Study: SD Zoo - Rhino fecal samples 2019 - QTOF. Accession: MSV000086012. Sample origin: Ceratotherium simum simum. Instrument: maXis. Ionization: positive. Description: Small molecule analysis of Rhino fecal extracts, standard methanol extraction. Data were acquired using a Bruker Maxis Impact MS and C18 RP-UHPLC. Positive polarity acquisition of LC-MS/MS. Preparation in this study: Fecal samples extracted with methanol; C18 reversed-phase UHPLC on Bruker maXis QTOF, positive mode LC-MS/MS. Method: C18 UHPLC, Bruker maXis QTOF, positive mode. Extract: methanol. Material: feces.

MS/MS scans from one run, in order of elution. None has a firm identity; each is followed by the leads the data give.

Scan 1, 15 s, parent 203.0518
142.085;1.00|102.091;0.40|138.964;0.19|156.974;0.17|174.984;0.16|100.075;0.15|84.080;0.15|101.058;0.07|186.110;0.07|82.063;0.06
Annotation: Likely inorganic or metal-containing ion. This scan alone may not settle the call.

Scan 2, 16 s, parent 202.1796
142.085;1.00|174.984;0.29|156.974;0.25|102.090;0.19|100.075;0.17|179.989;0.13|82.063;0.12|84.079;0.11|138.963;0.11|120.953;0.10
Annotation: Best ion formula, uncertain: C11H24NO2+. Some main peaks are unassigned, so the spectrum may be mixed.

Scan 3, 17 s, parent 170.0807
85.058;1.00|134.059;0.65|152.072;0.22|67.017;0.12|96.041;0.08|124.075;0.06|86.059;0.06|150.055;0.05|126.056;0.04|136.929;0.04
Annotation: Ion formula C8H12NO3+; adduct and structure open. This scan alone may not settle the call. Some main peaks are unassigned, so the spectrum may be mixed.

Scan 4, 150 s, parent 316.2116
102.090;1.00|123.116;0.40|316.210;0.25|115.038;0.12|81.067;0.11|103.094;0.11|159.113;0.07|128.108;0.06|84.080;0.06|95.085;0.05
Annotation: Likely formula C16H29NO5 ([M+H]+, ion C16H30NO5+). Likely class: Fatty Acyls.
Annotated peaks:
84.080 C5H10N+
95.085 C7H11+
102.090 C5H12NO+
115.038 C5H7O3+
123.116 C9H15+
316.210 precursor
Possible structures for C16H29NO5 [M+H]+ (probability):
11% COC(=O)CCC(=O)OCCN1C(C)(C)CC(O)CC1(C)C
3% CC1(C)CC(OC(=O)CCCC(=O)O)CC(C)(C)N1CCO (in silico)
3% COC(=O)CCC(=O)OC1CC(C)(C)N(CCO)C(C)(C)C1 (in silico)
83% not listed

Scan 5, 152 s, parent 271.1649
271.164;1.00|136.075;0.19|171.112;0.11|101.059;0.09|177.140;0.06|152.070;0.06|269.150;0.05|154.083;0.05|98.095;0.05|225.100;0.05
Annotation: Ion formula C13H23N2O4+; adduct and structure open. This scan alone may not settle the call.
Annotated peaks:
98.095 C6H12N+
101.059 C5H9O2+
136.075 C8H10NO+
152.070 C8H10NO2+
171.112 C8H15N2O2+
271.164 precursor

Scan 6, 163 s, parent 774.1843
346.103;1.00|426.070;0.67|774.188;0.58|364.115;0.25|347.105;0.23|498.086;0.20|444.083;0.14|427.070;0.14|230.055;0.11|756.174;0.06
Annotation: Tentatively CC(OP(=O)(O)OCC(O)C(O)C(O)Cn1c2cc(=O)ccc-2cc2c(O)nc(O)nc21)C(=O)NC(CCC(=O)NC(CCC(=O)O)C(=O)O)C(=O)O (C29H36N5O18P, [M+H]+). Likely class: Carboxylic acids and derivatives.
Annotated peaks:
756.174 C29H35N5O17P+ loss of H2O
774.188 precursor
Possible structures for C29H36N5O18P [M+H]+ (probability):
57% CC(OP(=O)(O)OCC(O)C(O)C(O)Cn1c2cc(=O)ccc-2cc2c(O)nc(O)nc21)C(=O)NC(CCC(=O)NC(CCC(=O)O)C(=O)O)C(=O)O
43% not listed

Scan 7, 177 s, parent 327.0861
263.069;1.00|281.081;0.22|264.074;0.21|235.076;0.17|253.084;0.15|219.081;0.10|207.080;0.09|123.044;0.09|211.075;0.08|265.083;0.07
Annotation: Likely formula C18H14O6 ([M+H]+, ion C18H15O6+).
Annotated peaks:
123.044 C7H7O2+
207.080 C15H11O+
211.075 C14H11O2+
253.084 C16H13O3+ loss of C2H2O3
263.069 C17H11O3+ loss of CH2O2 + H2O
265.083 C17H13O3+ loss of CH2O3
281.081 C17H13O4+ loss of CH2O2

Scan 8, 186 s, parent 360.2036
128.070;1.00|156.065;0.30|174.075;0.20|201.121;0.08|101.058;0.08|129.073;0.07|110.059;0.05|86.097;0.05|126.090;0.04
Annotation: Likely formula C17H29NO7 ([M+H]+, ion C17H30NO7+).
Annotated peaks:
101.058 C5H9O2+
110.059 C6H8NO+
126.090 C7H12NO+
128.070 C6H10NO2+
156.065 C7H10NO3+
174.075 C7H12NO4+

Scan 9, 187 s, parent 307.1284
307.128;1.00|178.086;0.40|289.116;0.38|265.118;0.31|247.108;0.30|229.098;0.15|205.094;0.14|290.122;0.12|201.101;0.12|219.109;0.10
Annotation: Likely formula C15H18N2O5 ([M+H]+, ion C15H19N2O5+).
Annotated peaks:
178.086 C10H12NO2+
201.101 C12H13N2O+
265.118 C13H17N2O4+ loss of C2H2O
289.116 C15H17N2O4+ loss of H2O
307.128 precursor

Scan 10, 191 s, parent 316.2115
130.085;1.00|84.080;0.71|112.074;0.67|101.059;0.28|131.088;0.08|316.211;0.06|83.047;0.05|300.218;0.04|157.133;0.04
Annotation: Likely formula C16H29NO5 ([M+H]+, ion C16H30NO5+).
Annotated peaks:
84.080 C5H10N+
101.059 C5H9O2+
112.074 C6H10NO+
130.085 C6H12NO2+
316.211 precursor

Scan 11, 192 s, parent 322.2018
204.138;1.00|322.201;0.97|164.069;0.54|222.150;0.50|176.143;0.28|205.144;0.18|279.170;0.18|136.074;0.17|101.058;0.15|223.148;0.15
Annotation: Best ion formula, uncertain: C18H28NO4+.
Annotated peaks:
101.058 C5H9O2+
136.074 C8H10NO+
164.069 C9H10NO2+
176.143 C12H18N+
204.138 C13H18NO+
223.148 C17H19+ loss of CH9NO4
322.201 precursor
Possible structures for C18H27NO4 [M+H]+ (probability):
12% CCCCCCC1=CC(=NOC(=O)CCCOC)C(C)=CC1=O
88% not listed

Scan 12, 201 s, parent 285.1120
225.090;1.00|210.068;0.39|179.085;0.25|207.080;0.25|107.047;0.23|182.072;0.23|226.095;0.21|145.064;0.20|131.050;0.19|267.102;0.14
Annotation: Likely formula C17H16O4 ([M+H]+, ion C17H17O4+).
Annotated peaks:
145.064 C10H9O+
179.085 C14H11+
207.080 C15H11O+ loss of C2H6O3
225.090 C15H13O2+ loss of C2H4O2

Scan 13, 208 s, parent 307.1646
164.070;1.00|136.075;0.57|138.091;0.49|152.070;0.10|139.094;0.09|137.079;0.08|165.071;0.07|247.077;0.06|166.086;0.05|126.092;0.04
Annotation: Best ion formula, uncertain: C16H23N2O4+. This scan alone may not settle the call.
Annotated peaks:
136.075 C8H10NO+
138.091 C8H12NO+
152.070 C8H10NO2+
164.070 C9H10NO2+
166.086 C9H12NO2+

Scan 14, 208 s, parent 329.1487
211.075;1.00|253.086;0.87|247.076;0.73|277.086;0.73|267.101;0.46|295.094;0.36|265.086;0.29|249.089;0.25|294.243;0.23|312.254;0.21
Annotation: Likely metal adduct ion.

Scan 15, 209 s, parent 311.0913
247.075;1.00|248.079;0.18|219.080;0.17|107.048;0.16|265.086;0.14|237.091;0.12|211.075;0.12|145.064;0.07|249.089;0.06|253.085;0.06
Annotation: Likely formula C18H14O5 ([M+H]+, ion C18H15O5+).
Annotated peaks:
107.048 C7H7O+
145.064 C10H9O+
211.075 C14H11O2+
219.080 C16H11O+ loss of C2H4O4
237.091 C16H13O2+ loss of C2H2O3
247.075 C17H11O2+ loss of CH2O2 + H2O
249.089 C17H13O2+ loss of CH2O3
253.085 C16H13O3+ loss of C2H2O2
265.086 C17H13O3+ loss of CH2O2

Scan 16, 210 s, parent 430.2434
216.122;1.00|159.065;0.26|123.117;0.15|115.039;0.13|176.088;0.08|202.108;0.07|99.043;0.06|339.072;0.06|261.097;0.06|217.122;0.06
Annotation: Likely COC(=O)CCC(=O)OCCN1C(C)(C)CC(OC(=O)CCC(=O)OC)CC1(C)C (C21H35NO8, [M+H]+).
Annotated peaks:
99.043 C5H7O2+
115.039 C5H7O3+ (*C(=O)CCC(=O)OC)
123.117 C9H15+
159.065 C7H11O4+ (*CCOC(=O)CCC(=O)OC)
216.122 C10H18NO4+
217.122 C14H17O2+
261.097 C11H17O7+
Possible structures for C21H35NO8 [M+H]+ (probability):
74% COC(=O)CCC(=O)OCCN1C(C)(C)CC(OC(=O)CCC(=O)OC)CC1(C)C
26% not listed

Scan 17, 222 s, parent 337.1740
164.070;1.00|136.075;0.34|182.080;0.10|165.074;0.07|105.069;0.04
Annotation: Best ion formula, uncertain: C17H25N2O5+.
Annotated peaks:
105.069 C8H9+
136.075 C8H10NO+
164.070 C9H10NO2+
182.080 C9H12NO3+

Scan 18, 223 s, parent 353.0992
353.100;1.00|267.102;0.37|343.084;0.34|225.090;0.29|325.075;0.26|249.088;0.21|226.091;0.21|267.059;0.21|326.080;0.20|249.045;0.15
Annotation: Best ion formula, uncertain: C18H18NaO6+. This scan alone may not settle the call.

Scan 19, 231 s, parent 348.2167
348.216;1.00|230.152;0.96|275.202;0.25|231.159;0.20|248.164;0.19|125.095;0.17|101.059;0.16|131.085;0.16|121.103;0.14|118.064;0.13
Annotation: Likely formula C20H29NO4 ([M+H]+, ion C20H30NO4+).
Annotated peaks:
101.059 C5H9O2+
118.064 C8H8N+
125.095 C8H13O+
131.085 C10H11+
230.152 C15H20NO+
231.159 C12H23O4+
248.164 C15H22NO2+
348.216 precursor

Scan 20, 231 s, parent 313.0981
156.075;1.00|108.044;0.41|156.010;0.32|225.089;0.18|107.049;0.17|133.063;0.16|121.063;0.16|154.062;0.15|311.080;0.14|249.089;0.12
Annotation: Low-mass fragments fit 107.049 C7H7O+. Formula: undetermined. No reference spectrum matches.

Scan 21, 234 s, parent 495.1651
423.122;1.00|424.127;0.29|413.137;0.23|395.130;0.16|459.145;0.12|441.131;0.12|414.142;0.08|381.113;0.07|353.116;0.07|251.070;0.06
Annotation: Best ion formula, uncertain: C27H27O9+.
Annotated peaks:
251.070 C16H11O3+
353.116 C24H17O3+
395.130 C19H23O9+
413.137 C26H21O5+ loss of CH6O4
423.122 C27H19O5+ loss of H8O4
441.131 C27H21O6+ loss of 3 H2O

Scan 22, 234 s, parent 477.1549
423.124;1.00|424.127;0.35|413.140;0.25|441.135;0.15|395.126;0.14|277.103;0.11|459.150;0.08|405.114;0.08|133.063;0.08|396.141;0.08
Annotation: Best ion formula, uncertain: C27H25O8+.
Annotated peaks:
133.063 C9H9O+
395.126 C26H19O4+ loss of CH6O4
423.124 C27H19O5+ loss of 3 H2O

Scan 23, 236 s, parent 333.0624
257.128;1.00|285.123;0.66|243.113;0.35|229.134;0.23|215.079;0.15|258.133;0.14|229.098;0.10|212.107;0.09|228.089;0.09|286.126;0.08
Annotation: Ion formula C12H14N4NaO4S+; adduct and structure open. Another ion of the same compound would help confirm this. Some main peaks are unassigned, so the spectrum may be mixed.

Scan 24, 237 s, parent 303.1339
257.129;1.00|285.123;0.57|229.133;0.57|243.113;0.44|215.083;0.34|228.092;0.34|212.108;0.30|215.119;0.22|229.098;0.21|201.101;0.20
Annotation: Likely formula C16H18N2O4 ([M+H]+, ion C16H19N2O4+). This scan alone may not settle the call.
Annotated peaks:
201.101 C12H13N2O+
229.098 C13H13N2O2+ loss of C3H6O2
229.133 C14H17N2O+ loss of C2H2O3
243.113 C14H15N2O2+ loss of C2H4O2
257.129 C15H17N2O2+ loss of CH2O2
285.123 C16H17N2O3+ loss of H2O
Possible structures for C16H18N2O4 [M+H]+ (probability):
37% C=CC1=C(C)C(=CC2=C(C)C(CCC(=O)O)C(=O)N2)NC1=O
19% C=CC1=C(C)C(=O)NC1=CC1=C(C)C(CCC(=O)O)C(=O)N1
6% CC1CN1C1=CC(=O)c2c(c(CO)c(C=CCO)n2C)C1=O
4% CCC=C1Cn2c(cc3c(c2=O)COC(=O)C3(O)CC)C1=N
34% not listed

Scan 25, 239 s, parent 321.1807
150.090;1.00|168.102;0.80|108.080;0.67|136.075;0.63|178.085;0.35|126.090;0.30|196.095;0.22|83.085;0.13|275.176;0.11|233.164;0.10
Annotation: Likely formula C17H24N2O4 ([M+H]+, ion C17H25N2O4+).
Annotated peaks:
83.085 C6H11+
108.080 C7H10N+
126.090 C7H12NO+
136.075 C8H10NO+
150.090 C9H12NO+
168.102 C9H14NO2+
178.085 C10H12NO2+
196.095 C10H14NO3+
233.164 C14H21N2O+ loss of C3H4O3
275.176 C16H23N2O2+ loss of CH2O2

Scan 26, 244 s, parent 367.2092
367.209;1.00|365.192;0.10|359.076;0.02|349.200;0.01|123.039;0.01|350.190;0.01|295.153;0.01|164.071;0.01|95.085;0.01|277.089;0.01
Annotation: Best ion formula, uncertain: C18H32NaO6+. This scan alone may not settle the call.

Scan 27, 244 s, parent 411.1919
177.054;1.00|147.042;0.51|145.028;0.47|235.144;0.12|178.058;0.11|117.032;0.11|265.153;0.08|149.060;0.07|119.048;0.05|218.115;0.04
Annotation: Likely COc1cc(C=CC(=O)NCCCCNC(=O)C=Cc2ccc(O)cc2)ccc1O (C23H26N2O5, [M+H]+).
Annotated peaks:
117.032 C8H5O+
119.048 C8H7O+ (*C=Cc1ccc(O)cc1)
145.028 C9H5O2+
147.042 C9H7O2+ coumaroyl acylium
149.060 C9H9O2+
177.054 C10H9O3+ feruloyl acylium
218.115 C13H16NO2+ (*CCCCNC(=O)C=Cc1ccc(O)cc1)
235.144 C13H19N2O2+ (*NCCCCNC(=O)C=Cc1ccc(O)cc1)
265.153 C14H21N2O3+
Possible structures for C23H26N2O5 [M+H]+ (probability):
72% COc1cc(C=CC(=O)NCCCCNC(=O)C=Cc2ccc(O)cc2)ccc1O
4% Coumaroyl feruloylputrescine, COc1cc(C=CC(=O)N(CCCCN)C(=O)C=Cc2ccc(O)cc2)ccc1O
24% not listed

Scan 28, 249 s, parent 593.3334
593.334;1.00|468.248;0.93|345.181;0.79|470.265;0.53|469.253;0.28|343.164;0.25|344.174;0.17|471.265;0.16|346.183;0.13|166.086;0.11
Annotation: Tentatively Urobilinogen, CCC1=C(C)C(Cc2[nH]c(Cc3[nH]c(CC4NC(=O)C(C)=C4CC)c(C)c3CCC(=O)O)c(CCC(=O)O)c2C)NC1=O (C33H44N4O6, [M+H]+).
Annotated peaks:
166.086 C9H12NO2+
343.164 C19H23N2O4+
344.174 C22H22N3O+
471.265 C30H35N2O3+
593.334 precursor
Possible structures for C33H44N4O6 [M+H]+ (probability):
58% Urobilinogen, CCC1=C(C)C(Cc2[nH]c(Cc3[nH]c(CC4NC(=O)C(C)=C4CC)c(C)c3CCC(=O)O)c(CCC(=O)O)c2C)NC1=O
4% CCC=C(C)C(Cc1[nH]c(C=C2N=C(CC3NC(=O)C(C)=C3CC)C(C)=C2CCC(=O)O)c(CCC(=O)O)c1C)NC=O
4% CCC1=C(C)C(Cc2[nH]c(Cc3[nH]c(CC4NC(=O)C(CC)=C4C)c(C)c3CCC(=O)O)c(CCC(=O)O)c2C)NC1=O
34% not listed

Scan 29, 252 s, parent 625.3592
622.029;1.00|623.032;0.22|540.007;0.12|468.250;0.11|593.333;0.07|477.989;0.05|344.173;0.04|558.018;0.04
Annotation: Ion formula C34H49N4O7+; adduct and structure open. This scan alone may not settle the call. Some main peaks are unassigned, so the spectrum may be mixed.

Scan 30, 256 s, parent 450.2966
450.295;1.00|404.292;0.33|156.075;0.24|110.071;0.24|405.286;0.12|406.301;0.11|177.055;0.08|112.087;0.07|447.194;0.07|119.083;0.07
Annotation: Best ion formula, uncertain: C24H40N3O5+.
Annotated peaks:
110.071 C5H8N3+
112.087 C5H10N3+
156.075 C6H10N3O2+
406.301 C23H40N3O3+ loss of CO2
450.295 precursor

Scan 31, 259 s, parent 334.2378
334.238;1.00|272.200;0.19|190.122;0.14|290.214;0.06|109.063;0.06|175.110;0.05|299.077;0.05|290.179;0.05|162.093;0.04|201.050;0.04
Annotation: Best ion formula, uncertain: C20H32NO3+.
Annotated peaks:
109.063 C7H9O+
175.110 C12H15O+
190.122 C12H16NO+
272.200 C18H26NO+ loss of C2H6O2
334.238 precursor

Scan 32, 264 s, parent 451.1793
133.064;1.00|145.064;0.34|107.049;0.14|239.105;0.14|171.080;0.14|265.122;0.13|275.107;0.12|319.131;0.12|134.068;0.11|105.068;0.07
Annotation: Tentative formulas, best first: C24H27N4O3S+, score 0.08. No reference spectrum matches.

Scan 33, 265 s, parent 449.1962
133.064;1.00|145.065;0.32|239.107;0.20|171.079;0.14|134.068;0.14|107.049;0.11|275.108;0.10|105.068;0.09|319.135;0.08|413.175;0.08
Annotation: Likely formula C27H28O6 ([M+H]+, ion C27H29O6+).
Annotated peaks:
105.068 C8H9+
107.049 C7H7O+
133.064 C9H9O+
145.065 C10H9O+
171.079 C12H11O+
239.107 C16H15O2+
413.175 C27H25O4+ loss of 2 H2O

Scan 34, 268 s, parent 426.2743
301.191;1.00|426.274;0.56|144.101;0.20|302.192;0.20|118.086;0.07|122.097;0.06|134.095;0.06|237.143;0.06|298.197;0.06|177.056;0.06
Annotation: Low-mass fragments fit 122.097 C8H12N+, 118.086 C5H12NO2+. Formula: undetermined. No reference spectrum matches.
